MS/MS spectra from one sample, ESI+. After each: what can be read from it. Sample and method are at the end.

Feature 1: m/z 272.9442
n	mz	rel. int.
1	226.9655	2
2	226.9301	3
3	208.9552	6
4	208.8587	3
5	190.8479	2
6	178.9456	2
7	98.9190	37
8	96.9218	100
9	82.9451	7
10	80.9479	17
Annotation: Likely inorganic or metal-containing ion. Retention time: 0.6 min.

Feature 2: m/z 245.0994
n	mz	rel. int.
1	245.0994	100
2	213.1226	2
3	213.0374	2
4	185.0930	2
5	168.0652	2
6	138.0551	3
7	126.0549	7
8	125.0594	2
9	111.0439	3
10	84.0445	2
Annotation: Tentative composition C9H18NaO6+. A better scan would help confirm this. Retention time: 1.0 min.

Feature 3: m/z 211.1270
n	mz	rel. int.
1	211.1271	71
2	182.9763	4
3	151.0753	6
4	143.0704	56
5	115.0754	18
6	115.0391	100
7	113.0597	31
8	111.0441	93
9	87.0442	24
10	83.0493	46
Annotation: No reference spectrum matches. Formula: undetermined. Retention time: 1.0 min.

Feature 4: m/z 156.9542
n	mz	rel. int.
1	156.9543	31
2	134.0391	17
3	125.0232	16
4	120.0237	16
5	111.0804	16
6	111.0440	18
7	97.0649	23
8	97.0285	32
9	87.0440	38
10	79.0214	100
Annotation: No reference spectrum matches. Formula: undetermined. Retention time: 0.7 min.

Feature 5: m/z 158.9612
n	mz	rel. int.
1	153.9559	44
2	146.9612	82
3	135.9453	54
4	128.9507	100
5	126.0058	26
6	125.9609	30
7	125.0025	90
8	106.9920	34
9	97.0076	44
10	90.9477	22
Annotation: Probably not a sample metabolite as such: iron adduct ion, FeC3H5NO3+. Retention time: 0.5 min.

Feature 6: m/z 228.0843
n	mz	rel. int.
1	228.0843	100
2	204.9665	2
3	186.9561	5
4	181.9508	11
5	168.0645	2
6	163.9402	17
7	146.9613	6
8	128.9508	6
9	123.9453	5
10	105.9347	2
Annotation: Tentative composition C8H15NNaO5+. This ion alone may not settle the call. Retention time: 1.0 min.

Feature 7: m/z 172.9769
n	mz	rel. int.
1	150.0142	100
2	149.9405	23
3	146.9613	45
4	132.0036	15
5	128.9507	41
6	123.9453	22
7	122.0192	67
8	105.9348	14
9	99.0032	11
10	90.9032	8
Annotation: Likely inorganic or metal-containing ion. Retention time: 0.8 min.

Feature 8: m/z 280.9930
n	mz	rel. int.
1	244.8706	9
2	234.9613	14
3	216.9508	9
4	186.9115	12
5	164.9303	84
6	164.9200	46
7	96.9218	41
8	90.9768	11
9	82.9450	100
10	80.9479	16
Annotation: Likely inorganic or metal-containing ion. Retention time: 0.6 min.

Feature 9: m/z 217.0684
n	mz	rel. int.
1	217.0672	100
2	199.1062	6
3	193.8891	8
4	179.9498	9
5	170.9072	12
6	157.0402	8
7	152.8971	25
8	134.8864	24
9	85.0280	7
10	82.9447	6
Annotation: Tentative composition C7H14NaO6+. A better scan would help confirm this. Retention time: 0.7 min.

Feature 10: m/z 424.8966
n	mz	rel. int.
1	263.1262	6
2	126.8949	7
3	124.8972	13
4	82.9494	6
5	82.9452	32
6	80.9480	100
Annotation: Likely inorganic or metal-containing ion. Retention time: 0.6 min.

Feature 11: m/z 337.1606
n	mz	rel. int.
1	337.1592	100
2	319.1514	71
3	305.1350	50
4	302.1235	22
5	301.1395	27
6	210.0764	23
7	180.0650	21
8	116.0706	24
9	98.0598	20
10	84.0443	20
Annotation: Likely formula C13H24N2O8 ([M+H]+, ion C13H25N2O8+). Retention time: 0.7 min.
Peak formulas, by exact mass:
337.1592: C13H25N2O8+ precursor
305.1350: C12H21N2O7+ (CH4O lost)
302.1235: C13H20NO7+ (H2O + NH3 lost)
301.1395: C13H21N2O6+ (2 H2O lost)
210.0764: C10H12NO4+ (C3H13NO4 lost)
180.0650: C9H10NO3+ (C4H15NO5 lost)
116.0706: C5H10NO2+
98.0598: C5H8NO+
84.0443: C4H6NO+

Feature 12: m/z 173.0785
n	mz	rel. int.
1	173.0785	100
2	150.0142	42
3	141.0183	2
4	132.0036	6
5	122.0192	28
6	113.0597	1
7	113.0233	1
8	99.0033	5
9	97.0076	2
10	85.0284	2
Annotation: Tentative composition C6H14NaO4+. Retention time: 1.0 min.

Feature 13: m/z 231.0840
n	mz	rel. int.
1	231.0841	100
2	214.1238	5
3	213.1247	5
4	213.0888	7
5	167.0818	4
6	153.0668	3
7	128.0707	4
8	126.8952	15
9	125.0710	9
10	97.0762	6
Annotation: Tentative composition C8H16NaO6+. A better scan would help confirm this. Retention time: 0.7 min.

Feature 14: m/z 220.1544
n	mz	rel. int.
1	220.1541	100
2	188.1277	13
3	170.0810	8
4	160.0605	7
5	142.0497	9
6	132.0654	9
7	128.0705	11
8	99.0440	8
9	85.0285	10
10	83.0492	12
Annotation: Likely formula C10H21NO4 ([M+H]+, ion C10H22NO4+). Retention time: 0.9 min.
Peak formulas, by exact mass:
220.1541: C10H22NO4+ precursor
188.1277: C9H18NO3+ (CH4O lost)
132.0654: C5H10NO3+ (C5H12O lost)
99.0440: C5H7O2+ (C5H15NO2 lost)
85.0285: C4H5O2+ (C6H17NO2 lost)
83.0492: C5H7O+ (C5H15NO3 lost)

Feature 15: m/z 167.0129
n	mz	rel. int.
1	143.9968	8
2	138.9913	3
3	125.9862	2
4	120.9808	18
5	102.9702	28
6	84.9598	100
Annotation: Likely inorganic or metal-containing ion. Retention time: 1.0 min.

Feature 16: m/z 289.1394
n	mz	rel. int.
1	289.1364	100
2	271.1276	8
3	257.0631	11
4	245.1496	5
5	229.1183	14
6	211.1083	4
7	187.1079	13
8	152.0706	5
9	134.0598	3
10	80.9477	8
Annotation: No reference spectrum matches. Formula: undetermined. Precursor loses CO2 to 245.1496, C2H4O2 to 229.1183. Fragments with one fitting formula: 152.0706 C8H10NO2+. Retention time: 0.7 min.

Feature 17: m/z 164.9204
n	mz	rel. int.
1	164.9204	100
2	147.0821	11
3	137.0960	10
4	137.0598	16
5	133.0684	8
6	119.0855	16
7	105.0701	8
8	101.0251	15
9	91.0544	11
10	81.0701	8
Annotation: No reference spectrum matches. Formula: undetermined. Retention time: 0.6 min.

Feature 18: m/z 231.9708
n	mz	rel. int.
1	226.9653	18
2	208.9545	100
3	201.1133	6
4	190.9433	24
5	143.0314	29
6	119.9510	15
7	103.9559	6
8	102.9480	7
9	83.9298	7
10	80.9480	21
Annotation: Likely inorganic or metal-containing ion. Retention time: 0.6 min.

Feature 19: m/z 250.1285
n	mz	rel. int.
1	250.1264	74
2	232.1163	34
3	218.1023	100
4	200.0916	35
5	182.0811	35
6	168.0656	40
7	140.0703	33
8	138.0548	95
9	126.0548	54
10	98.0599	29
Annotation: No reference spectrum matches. Formula: undetermined. Precursor loses CH4O to 218.1023. Fragments with one fitting formula: 98.0599 C5H8NO+. Retention time: 0.7 min.

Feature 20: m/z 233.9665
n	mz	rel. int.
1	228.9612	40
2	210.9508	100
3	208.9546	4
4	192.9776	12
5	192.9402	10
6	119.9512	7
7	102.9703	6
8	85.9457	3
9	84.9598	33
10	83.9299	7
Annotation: Likely inorganic or metal-containing ion. Retention time: 0.6 min.

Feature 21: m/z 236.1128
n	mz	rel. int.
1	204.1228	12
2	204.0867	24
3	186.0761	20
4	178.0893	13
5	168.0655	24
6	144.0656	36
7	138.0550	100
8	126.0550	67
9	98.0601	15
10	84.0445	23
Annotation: Likely Methyl 2-acetamido-2-deoxy-glucopyranoside, COC1OC(CO)C(O)C(O)C1NC(C)=O or a close isomer (C9H17NO6, [M+H]+). Retention time: 0.8 min.
Peak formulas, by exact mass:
204.0867: C8H14NO5+ (CH4O lost)
186.0761: C8H12NO4+ (CH6O2 lost)
168.0655: C8H10NO3+ (CH8O3 lost)
144.0656: C6H10NO3+ (C3H8O3 lost)
138.0550: C7H8NO2+ (C2H10O4 lost)
126.0550: C6H8NO2+ (C3H10O4 lost)
98.0601: C5H8NO+ (C4H10O5 lost)
84.0445: C4H6NO+ (C5H12O5 lost)

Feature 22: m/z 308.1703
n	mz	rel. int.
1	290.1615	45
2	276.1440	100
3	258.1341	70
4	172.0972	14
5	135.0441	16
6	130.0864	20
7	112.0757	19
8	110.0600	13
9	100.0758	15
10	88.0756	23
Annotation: Tentative composition C13H26NO7+. Retention time: 1.0 min.
Peak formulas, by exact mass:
276.1440: C12H22NO6+ (CH4O lost)
258.1341: C12H20NO5+ (CH6O2 lost)
172.0972: C8H14NO3+ (C5H12O4 lost)
135.0441: C8H7O2+ (C5H19NO5 lost)
130.0864: C6H12NO2+ (C7H14O5 lost)
112.0757: C6H10NO+ (C7H16O6 lost)
110.0600: C6H8NO+ (C7H18O6 lost)
100.0758: C5H10NO+
88.0756: C4H10NO+

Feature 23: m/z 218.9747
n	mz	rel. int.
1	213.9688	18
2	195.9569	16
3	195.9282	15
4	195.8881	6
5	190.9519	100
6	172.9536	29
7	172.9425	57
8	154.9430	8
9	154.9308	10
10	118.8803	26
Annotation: Likely inorganic or metal-containing ion. Retention time: 0.8 min.

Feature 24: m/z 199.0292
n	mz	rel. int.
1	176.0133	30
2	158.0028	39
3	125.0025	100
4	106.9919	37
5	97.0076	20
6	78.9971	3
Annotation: Probably not a sample metabolite as such: calcium adduct ion, CaC8H7N4+. A better scan would help confirm this. Retention time: 0.6 min.

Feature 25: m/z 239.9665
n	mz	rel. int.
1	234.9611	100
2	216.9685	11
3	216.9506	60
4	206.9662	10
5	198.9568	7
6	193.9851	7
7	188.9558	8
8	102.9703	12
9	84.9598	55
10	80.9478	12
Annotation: Likely inorganic or metal-containing ion. Retention time: 0.6 min.

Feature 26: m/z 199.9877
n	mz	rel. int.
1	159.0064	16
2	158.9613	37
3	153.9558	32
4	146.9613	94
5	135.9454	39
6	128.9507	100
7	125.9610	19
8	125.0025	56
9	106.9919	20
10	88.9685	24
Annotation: Probably not a sample metabolite as such: iron adduct ion, FeC5H8N2O3+. Retention time: 0.5 min.

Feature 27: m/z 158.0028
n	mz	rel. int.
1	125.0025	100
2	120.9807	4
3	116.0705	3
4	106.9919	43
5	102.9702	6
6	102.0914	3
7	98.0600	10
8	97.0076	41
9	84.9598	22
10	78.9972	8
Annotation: Probably not a sample metabolite as such: calcium adduct ion, CaC6H4N3+. Retention time: 0.9 min.

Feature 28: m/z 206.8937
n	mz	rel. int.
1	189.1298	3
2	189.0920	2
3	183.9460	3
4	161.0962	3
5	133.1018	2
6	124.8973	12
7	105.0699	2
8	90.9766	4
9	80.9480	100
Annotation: Probably not a sample metabolite as such: salt cluster ion, CHO2Cl2Na4+. Retention time: 0.6 min.

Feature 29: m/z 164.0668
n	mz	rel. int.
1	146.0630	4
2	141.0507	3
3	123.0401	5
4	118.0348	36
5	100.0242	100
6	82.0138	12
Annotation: Probably not a sample metabolite as such: magnesium adduct ion, MgC6H10N3O+. Retention time: 0.6 min.

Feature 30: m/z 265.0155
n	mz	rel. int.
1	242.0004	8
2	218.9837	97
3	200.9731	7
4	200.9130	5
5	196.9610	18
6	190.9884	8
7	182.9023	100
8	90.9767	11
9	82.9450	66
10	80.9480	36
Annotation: Likely inorganic or metal-containing ion. Retention time: 0.6 min.

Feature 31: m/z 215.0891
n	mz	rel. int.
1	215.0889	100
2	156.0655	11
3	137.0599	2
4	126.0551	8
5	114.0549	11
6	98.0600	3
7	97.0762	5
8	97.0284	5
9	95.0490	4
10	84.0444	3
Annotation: Tentative composition C8H16NaO5+. A better scan would help confirm this. Retention time: 1.1 min.

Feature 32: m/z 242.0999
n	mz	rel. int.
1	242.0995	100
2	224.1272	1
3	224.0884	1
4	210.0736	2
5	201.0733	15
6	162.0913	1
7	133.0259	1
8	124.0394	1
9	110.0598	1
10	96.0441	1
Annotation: Tentative composition C9H17NNaO5+. A better scan would help confirm this. Retention time: 1.2 min.
Peak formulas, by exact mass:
242.0995: C9H17NNaO5+ precursor
224.0884: C9H15NNaO4+ (H2O lost)
210.0736: C8H13NNaO4+ (CH4O lost)
201.0733: C7H14NaO5+ (C2H3N lost)
124.0394: C6H6NO2+ (C3H11NaO3 lost)
110.0598: C6H8NO+ (C3H9NaO4 lost)
96.0441: C5H6NO+ (C4H11NaO4 lost)

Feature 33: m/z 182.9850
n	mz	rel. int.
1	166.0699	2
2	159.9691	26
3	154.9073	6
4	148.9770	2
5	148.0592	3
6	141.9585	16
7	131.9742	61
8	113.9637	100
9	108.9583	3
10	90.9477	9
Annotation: Likely inorganic or metal-containing ion. Retention time: 0.5 min.

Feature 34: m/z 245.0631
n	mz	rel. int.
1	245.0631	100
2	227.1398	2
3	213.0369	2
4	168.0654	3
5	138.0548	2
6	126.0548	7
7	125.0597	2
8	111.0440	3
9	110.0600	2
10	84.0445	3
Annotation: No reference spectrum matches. Formula: undetermined. Precursor loses CH4O to 213.0369. Fragments with one fitting formula: 168.0654 C8H10NO3+, 138.0548 C7H8NO2+, 126.0548 C6H8NO2+, 110.0600 C6H8NO+, 84.0445 C4H6NO+. Retention time: 1.0 min.

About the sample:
Source given for the study: environmental samples
Acquired on: Q Exactive
Preparation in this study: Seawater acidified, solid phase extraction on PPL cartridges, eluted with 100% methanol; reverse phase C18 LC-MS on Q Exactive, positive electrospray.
Extract: solid phase extraction (PPL), methanol
Material: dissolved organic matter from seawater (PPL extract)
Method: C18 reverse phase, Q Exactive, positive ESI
Project: Lab ETNP 2017 and 2018
Tags: DOM, marine metabolomes
